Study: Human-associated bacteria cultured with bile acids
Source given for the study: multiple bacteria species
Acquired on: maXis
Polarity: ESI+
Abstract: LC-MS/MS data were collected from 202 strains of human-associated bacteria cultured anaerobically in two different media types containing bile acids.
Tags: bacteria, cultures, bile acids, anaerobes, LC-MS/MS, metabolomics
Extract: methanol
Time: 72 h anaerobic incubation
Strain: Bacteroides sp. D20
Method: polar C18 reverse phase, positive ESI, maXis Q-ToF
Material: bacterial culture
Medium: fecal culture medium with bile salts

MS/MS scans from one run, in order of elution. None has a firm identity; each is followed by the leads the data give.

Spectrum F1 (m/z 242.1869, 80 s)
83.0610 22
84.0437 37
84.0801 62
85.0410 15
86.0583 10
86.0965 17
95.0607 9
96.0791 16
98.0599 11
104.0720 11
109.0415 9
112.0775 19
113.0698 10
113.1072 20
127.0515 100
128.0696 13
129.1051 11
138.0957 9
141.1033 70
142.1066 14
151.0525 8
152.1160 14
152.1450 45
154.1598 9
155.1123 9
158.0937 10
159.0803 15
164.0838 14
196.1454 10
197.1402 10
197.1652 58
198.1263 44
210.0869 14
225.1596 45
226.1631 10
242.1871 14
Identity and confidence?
Best ion formula, uncertain: C12H24N3O2+. A better scan would help confirm this.

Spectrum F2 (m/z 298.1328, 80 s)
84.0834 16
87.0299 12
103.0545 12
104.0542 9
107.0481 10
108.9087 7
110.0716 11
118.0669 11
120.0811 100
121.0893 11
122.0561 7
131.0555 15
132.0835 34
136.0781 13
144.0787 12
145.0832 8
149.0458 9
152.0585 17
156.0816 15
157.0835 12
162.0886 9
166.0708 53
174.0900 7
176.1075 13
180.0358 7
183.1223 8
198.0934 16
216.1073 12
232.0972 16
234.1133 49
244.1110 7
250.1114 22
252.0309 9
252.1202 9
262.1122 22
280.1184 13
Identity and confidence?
Neutral losses: 2 H2O to 262.1122. By mass alone: 156.0816 C11H10N+, 120.0811 C8H10N+, 103.0545 C8H7+. Commonly read as 120.0811 (phenylalanine immonium), though other structures fit.

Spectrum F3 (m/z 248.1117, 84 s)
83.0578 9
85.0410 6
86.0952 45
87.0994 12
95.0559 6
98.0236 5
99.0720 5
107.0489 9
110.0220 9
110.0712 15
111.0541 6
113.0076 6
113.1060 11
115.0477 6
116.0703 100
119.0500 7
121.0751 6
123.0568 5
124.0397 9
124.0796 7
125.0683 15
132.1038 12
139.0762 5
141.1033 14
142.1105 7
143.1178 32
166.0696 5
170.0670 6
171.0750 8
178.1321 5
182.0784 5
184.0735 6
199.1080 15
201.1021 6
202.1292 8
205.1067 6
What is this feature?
Neutral losses: C5H8O4 to 116.0703. By mass alone: 141.1033 C7H13N2O+, 116.0703 C5H10NO2+, 98.0236 C4H4NO2+.

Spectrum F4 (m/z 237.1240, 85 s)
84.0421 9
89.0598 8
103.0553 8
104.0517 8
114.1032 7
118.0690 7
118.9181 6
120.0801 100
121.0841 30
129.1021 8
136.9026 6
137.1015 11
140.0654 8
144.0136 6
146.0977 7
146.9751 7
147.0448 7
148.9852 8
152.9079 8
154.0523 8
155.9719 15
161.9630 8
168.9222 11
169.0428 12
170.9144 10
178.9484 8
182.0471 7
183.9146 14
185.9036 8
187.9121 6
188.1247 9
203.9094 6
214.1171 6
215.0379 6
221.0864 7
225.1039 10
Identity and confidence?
Ion C12H17N2O3+, likely [M+H]+ of C12H16N2O3; structure open. Some main peaks are unassigned, so the spectrum may be mixed.

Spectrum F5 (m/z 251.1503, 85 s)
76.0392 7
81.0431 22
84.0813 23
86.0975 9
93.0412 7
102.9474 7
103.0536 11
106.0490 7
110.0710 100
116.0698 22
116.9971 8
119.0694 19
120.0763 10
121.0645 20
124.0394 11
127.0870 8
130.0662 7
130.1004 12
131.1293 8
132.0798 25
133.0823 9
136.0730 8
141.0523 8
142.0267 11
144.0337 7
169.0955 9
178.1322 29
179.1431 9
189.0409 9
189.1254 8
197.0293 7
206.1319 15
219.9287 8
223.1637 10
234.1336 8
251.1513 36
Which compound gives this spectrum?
Best ion formula, uncertain: C12H19N4O2+. Confidence 0.60.
Peak formulas, by exact mass: 76.0392 C2H6NO2+ (C10H13N3 lost); 84.0813 C5H10N+ (C7H9N3O2 lost); 86.0975 C5H12N+ (C7H7N3O2 lost); 103.0536 C8H7+ (C4H12N4O2 lost); 110.0710 C5H8N3+ (C7H11NO2 lost); 116.0698 C5H10NO2+ (C7H9N3 lost); 120.0763 C3H10N3O2+ (C9H9N lost); 121.0645 C8H9O+ (C4H10N4O lost); 124.0394 C6H6NO2+ (C6H13N3 lost); 127.0870 C6H11N2O+ (C6H8N2O lost); 130.0662 C9H8N+ (C3H11N3O2 lost); 131.1293 C5H15N4+ (C7H4O2 lost); 132.0798 C9H10N+ (C3H9N3O2 lost); 251.1513 precursor
Structure candidates for C12H18N4O2 [M+H]+, most likely first: Cyclo(histidyl-leucyl), CC(C)CC1NC(=O)C(Cc2cnc[nH]2)NC1=O, p=0.39; something else, p=0.61

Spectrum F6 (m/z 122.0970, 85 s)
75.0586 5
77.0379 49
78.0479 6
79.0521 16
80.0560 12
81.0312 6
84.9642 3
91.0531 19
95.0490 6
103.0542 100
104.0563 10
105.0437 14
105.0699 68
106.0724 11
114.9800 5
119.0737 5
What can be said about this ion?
Neutral losses: NH3 to 105.0699, C2H7N to 77.0379. Ranked ion formulas (unconfirmed): C8H12N+ 0.80. If right, neutral C8H11N, [M+H]+. If C8H12N+: peaks explained: 105.0699 C8H9+, 91.0531 C7H7+, 77.0379 C6H5+. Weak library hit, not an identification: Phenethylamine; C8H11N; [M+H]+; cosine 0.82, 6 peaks.

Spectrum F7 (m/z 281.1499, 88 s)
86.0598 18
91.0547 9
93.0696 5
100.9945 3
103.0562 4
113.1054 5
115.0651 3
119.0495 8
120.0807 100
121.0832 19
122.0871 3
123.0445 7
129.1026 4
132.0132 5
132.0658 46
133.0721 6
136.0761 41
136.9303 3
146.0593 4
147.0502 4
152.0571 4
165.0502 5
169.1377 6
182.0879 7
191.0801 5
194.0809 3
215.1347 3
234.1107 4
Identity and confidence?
Ion C14H21N2O4+, likely [M+H]+ of C14H20N2O4; structure open. Likely class: Carboxylic acids and derivatives. Confidence 0.80.
Peak formulas, by exact mass: 86.0598 C4H8NO+ (C10H13NO3 lost); 91.0547 C7H7+ (C7H14N2O4 lost); 93.0696 C7H9+ (C7H12N2O4 lost); 119.0495 C8H7O+ (C6H14N2O3 lost); 120.0807 C8H10N+ (C6H11NO4 lost); 123.0445 C7H7O2+ (C7H14N2O2 lost); 129.1026 C6H13N2O+ (C8H8O3 lost); 132.0658 C5H10NO3+ (C9H11NO lost); 136.0761 C8H10NO+ (C6H11NO3 lost); 146.0593 C9H8NO+ (C5H13NO3 lost); 191.0801 C10H11N2O2+ (C4H10O2 lost)

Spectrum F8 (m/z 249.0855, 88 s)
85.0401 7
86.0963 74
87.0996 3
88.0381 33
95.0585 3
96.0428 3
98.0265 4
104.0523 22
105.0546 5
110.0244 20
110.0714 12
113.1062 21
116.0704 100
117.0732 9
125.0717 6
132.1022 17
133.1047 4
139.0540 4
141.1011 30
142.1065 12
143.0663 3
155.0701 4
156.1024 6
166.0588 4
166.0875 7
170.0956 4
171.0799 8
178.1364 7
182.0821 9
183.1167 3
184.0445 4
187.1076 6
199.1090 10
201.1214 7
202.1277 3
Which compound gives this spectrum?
Best ion formula, uncertain: C10H14N2NaO4+. A better scan would help confirm this. Confidence 0.71.
Peak formulas, by exact mass: 85.0401 C3H5N2O+ (C7H9NaO3 lost); 86.0963 C5H12N+ (C5H2NNaO4 lost); 88.0381 C3H6NO2+ (C7H8NNaO2 lost); 110.0244 C5H4NO2+ (C5H10NNaO2 lost); 113.1062 C6H13N2+ (C4HNaO4 lost); 116.0704 C5H10NO2+ (C5H4NNaO2 lost); 125.0717 C6H9N2O+ (C4H5NaO3 lost); 141.1011 C7H13N2O+ (C3HNaO3 lost); 156.1024 C8H14NO2+ (C2NNaO2 lost); 182.0821 C9H12NO3+ (CH2NNaO lost)
Structure candidates for C10H14N2O4 [M+Na]+, most likely first: Carbidopa, CC(Cc1ccc(O)c(O)c1)(NN)C(=O)O, p=0.24; Porphobilinogen, NCc1[nH]cc(CCC(=O)O)c1CC(=O)O, p=0.07; something else, p=0.69

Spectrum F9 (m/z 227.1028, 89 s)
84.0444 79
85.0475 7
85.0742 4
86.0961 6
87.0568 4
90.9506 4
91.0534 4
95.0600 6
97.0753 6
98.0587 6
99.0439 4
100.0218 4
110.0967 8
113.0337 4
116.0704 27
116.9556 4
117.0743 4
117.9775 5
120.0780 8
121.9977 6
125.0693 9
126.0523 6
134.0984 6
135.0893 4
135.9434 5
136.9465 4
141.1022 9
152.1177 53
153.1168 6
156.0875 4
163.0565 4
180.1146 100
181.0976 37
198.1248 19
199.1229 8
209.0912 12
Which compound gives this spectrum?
Ion C10H15N2O4+, likely [M+H]+ of C10H14N2O4; structure open. Some main peaks are unassigned, so the spectrum may be mixed.

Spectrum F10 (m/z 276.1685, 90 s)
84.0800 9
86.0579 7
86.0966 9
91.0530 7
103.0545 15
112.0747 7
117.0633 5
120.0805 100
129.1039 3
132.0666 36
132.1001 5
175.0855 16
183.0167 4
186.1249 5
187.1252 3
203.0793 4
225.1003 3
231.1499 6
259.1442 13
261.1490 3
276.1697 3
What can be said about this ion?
Ion C15H22N3O2+, likely [M+H]+ of C15H21N3O2; structure open. A better scan would help confirm this. Confidence 0.77.
Peak formulas, by exact mass: 84.0800 C5H10N+ (C10H12N2O2 lost); 86.0966 C5H12N+ (C10H10N2O2 lost); 91.0530 C7H7+ (C8H15N3O2 lost); 103.0545 C8H7+ (C7H15N3O2 lost); 112.0747 C6H10NO+ (C9H12N2O lost); 120.0805 C8H10N+ (C7H12N2O2 lost); 175.0855 C10H11N2O+ (C5H11NO lost); 186.1249 C8H16N3O2+ (C7H6 lost); 231.1499 C14H19N2O+ (CH3NO lost); 259.1442 C15H19N2O2+ (NH3 lost); 276.1697 precursor

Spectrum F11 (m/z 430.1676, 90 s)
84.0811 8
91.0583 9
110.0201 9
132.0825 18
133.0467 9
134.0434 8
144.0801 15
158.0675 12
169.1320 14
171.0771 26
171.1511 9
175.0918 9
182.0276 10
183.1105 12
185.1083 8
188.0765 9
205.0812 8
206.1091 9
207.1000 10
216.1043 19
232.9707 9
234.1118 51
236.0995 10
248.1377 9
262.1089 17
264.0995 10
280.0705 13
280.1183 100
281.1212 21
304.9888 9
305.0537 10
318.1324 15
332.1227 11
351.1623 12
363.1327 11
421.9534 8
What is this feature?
Ion C19H28NO10+, likely [M+H]+ of C19H27NO10; structure open. A better scan would help confirm this. Confidence 0.82.
Peak formulas, by exact mass: 84.0811 C5H10N+; 144.0801 C10H10N+; 207.1000 C12H15O3+; 234.1118 C13H16NO3+ (C6H12O7 lost); 262.1089 C14H16NO4+ (C5H12O6 lost); 264.0995 C14H16O5+•; 280.1183 C14H18NO5+ (C5H10O5 lost); 318.1324 C17H20NO5+ (C2H8O5 lost); 363.1327 C18H21NO7+•

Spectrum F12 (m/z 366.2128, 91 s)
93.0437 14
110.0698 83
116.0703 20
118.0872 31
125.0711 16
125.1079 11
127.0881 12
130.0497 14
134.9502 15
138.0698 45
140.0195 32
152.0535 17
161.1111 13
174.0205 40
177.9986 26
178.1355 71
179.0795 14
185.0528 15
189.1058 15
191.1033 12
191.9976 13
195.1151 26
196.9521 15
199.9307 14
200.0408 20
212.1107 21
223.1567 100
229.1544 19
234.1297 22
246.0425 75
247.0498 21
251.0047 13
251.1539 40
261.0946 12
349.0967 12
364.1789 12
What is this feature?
Best ion formula, uncertain: C17H28N5O4+. Confidence 0.56.
Peak formulas, by exact mass: 93.0437 C5H5N2+; 116.0703 C5H10NO2+; 118.0872 C5H12NO2+; 125.0711 C6H9N2O+; 125.1079 C7H13N2+; 130.0497 C5H8NO3+; 178.1355 C12H18O+•; 179.0795 C7H9N5O+•; 185.0528 C5H7N5O3+•; 191.1033 C7H15N2O4+ (C10H13N3 lost); 200.0408 C5H6N5O4+ (C12H22 lost); 229.1544 C11H21N2O3+ (C6H7N3O lost)
Structure candidates for C17H27N5O4 [M+H]+, most likely first: CCC(C)C(NC(=O)C(N)Cc1cnc[nH]1)C(=O)N1CCCC1C(=O)O, p=0.20; CC(C)CC(NC(=O)C(N)Cc1cnc[nH]1)C(=O)N1CCCC1C(=O)O, p=0.12; CCC(C)C(N)C(=O)NC(Cc1cnc[nH]1)C(=O)N1CCCC1C(=O)O, p=0.11; CC(C)CC(N)C(=O)NC(Cc1cnc[nH]1)C(=O)N1CCCC1C(=O)O, p=0.04; something else, p=0.53

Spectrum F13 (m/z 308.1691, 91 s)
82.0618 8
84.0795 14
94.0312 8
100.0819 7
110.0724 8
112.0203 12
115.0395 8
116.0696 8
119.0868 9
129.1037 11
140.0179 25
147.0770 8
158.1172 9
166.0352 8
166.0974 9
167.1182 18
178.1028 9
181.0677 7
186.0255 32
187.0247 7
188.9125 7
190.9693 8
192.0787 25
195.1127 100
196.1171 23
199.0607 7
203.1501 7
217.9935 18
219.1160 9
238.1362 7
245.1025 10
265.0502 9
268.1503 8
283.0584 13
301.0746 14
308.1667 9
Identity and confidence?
Best ion formula, uncertain: C13H26NO7+. This spectrum alone may not be enough to confirm it. Some main peaks are unassigned, so the spectrum may be mixed.

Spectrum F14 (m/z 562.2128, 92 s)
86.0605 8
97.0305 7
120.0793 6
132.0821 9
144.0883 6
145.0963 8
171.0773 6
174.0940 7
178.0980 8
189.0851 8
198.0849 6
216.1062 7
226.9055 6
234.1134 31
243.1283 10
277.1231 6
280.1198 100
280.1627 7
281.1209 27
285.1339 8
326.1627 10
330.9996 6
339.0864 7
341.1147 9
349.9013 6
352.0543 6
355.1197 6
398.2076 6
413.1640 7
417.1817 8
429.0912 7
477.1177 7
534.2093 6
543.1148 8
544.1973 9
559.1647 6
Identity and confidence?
Best ion formula, uncertain: C24H36NO14+. A better scan would help confirm this.

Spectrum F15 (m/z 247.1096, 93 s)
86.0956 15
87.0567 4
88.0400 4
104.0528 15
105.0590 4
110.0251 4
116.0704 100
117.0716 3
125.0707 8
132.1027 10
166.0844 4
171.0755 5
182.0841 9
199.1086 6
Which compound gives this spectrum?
Tentatively Methionylproline, CSCCC(N)C(=O)N1CCCC1C(=O)O or a related isomer (C10H18N2O3S, [M+H]+). Likely class: Carboxylic acids and derivatives. A better scan would help confirm this. Confidence 0.67.
Peak formulas, by exact mass: 86.0956 C5H12N+ (C5H7NO3S lost); 104.0528 C4H10NS+ (C6H9NO3 lost); 116.0704 C5H10NO2+ (C5H9NOS lost); 125.0707 C6H9N2O+ (C4H10O2S lost); 132.1027 C6H14NO2+ (C4H5NOS lost); 171.0755 C7H11N2O3+ (C3H8S lost); 182.0841 C6H16NO3S+ (C4H3N lost); 199.1086 C9H15N2O3+ (CH4S lost)
Structure candidates for C10H18N2O3S [M+H]+, most likely first: Methionylproline, CSCCC(N)C(=O)N1CCCC1C(=O)O, p=0.67; something else, p=0.33

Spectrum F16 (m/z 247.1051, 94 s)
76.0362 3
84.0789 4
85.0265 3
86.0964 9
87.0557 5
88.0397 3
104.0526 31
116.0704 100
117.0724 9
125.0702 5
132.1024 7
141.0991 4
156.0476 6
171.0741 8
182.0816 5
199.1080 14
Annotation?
By mass alone: 132.1024 C6H14NO2+, 116.0704 C5H10NO2+, 87.0557 C3H7N2O+, 86.0964 C5H12N+.
